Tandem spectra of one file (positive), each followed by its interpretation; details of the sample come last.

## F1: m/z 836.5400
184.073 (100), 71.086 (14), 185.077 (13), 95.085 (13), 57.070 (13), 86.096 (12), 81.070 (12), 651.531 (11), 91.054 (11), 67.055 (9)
Ion formula probably C46H79NO10P+. Confidence 0.69. RT 455 s.
Assigned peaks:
  57.070 = C4H9+
  67.055 = C5H7+
  71.086 = C5H11+
  81.070 = C6H9+
  86.096 = C5H12N+
  91.054 = C7H7+
  95.085 = C7H11+
  184.073 = C5H15NO4P+

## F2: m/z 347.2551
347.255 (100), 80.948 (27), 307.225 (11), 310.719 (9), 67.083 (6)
Ion formula probably C20H36NaO3+. This ion alone may not settle the call. RT 456 s.

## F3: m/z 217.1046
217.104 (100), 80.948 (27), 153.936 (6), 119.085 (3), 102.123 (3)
Likely inorganic or metal-containing ion. This scan alone may not settle the call. Confidence 0.78. RT 457 s.

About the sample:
Species: Mus musculus
Acquired on: Q Exactive
Study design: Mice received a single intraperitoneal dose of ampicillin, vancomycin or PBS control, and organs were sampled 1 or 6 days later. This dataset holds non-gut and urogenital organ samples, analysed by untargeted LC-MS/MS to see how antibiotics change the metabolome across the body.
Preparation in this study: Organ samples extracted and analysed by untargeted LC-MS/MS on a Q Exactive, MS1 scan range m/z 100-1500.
Sex: female
Dataset: ABX 3D Mouse Plates 22-28
